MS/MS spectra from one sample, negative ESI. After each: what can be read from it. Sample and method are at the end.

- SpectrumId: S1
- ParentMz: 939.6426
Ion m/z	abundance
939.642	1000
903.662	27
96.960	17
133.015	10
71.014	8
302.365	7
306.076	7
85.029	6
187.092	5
Fragments with one fitting formula: 85.029 C4H5O2-, 71.014 C3H3O2-. Collision energy 27.5.

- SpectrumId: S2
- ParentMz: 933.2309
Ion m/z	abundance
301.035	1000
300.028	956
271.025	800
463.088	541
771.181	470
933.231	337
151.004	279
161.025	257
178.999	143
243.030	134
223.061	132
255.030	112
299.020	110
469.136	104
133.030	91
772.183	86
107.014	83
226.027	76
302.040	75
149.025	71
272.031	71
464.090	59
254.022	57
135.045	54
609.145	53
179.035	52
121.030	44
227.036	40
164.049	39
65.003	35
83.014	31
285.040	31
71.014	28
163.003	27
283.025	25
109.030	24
Tentatively CC1OC(Oc2cc(O)c3c(=O)c(OC4OC(CO)C(O)C(O)C4O)c(-c4ccc(O)c(O)c4)oc3c2)C(OC2OC(COC(=O)C=Cc3ccc(O)c(O)c3)C(O)C(O)C2O)C(O)C1O or a related isomer (C42H46O24, [M-H]-). Likely class: Flavonoids. Estimated probability 0.52. Collision energy 27.5.
Fragment ions: m/z 121.030 C7H5O2- | m/z 133.030 C8H5O2- | m/z 135.045 C8H7O2- | m/z 149.025 C8H5O3- | m/z 161.025 C9H5O3- | m/z 179.035 C9H7O4- | m/z 223.061 C11H11O5- | m/z 227.036 C13H7O4- | m/z 243.030 C13H7O5- | m/z 300.028 C15H8O7-• | m/z 301.035 C15H9O7- | m/z 463.088 C21H19O12- | m/z 469.136 C21H25O12- | m/z 771.181 C36H35O19- (loss of C6H10O5) | m/z 933.231 C42H45O24- precursor
Ranked candidates for C42H46O24 [M-H]-: CC1OC(Oc2c(-c3ccc(O)c(O)c3)oc3cc(OC4OC(CO)C(O)C(O)C4O)cc(O)c3c2=O)C(O)C(O)C1OC1OC(COC(=O)C=Cc2ccc(O)c(O)c2)C(O)C(O)C1O (in silico) 0.06 | CC1OC(Oc2cc(O)c3c(=O)c(OC4OC(CO)C(O)C(O)C4O)c(-c4ccc(O)c(O)c4)oc3c2)C(OC2OC(COC(=O)C=Cc3ccc(O)c(O)c3)C(O)C(O)C2O)C(O)C1O 0.04 | CC1OC(Oc2cc(O)c3c(=O)c(OC4OC(CO)C(O)C(O)C4O)c(-c4ccc(O)c(O)c4)oc3c2)C(O)C(OC2OC(COC(=O)C=Cc3ccc(O)c(O)c3)C(O)C(O)C2O)C1O 0.04 | other 0.86

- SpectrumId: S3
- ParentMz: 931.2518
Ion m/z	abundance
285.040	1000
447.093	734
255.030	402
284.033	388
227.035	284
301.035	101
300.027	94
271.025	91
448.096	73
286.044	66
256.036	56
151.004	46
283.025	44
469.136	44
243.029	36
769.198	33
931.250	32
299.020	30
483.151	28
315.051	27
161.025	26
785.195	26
Tentatively COc1cc(C=CC(=O)OCC2OC(OC3C(Oc4cc(O)c5c(=O)c(OC6OC(CO)C(O)C(O)C6O)c(-c6ccc(O)cc6)oc5c4)OC(C)C(O)C3O)C(O)C(O)C2O)ccc1O or a related isomer (C43H48O23, [M-H]-). Estimated probability 0.52. Collision energy 27.5.
Fragment ions: m/z 227.035 C13H7O4- | m/z 284.033 C15H8O6-• | m/z 285.040 C15H9O6- | m/z 301.035 C15H9O7- | m/z 447.093 C21H19O11- | m/z 469.136 C21H25O12- | m/z 931.250 C43H47O23- precursor
Ranked candidates for C43H48O23 [M-H]-: COc1cc(C=CC(=O)OCC2OC(OC3C(O)C(C)OC(Oc4cc(O)c5c(=O)c(OC6OC(CO)C(O)C(O)C6O)c(-c6ccc(O)cc6)oc5c4)C3O)C(O)C(O)C2O)ccc1O (in silico) 0.09 | COc1cc(C=CC(=O)OCC2OC(OC3C(Oc4cc(O)c5c(=O)c(OC6OC(CO)C(O)C(O)C6O)c(-c6ccc(O)cc6)oc5c4)OC(C)C(O)C3O)C(O)C(O)C2O)ccc1O 0.07 | other 0.84

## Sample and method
Species named by the depositors: Raphanus sativus
Acquired on: Q Exactive
Data set: Reference metabolome of Raphanus sativus, several tissues, redundant spectra removed
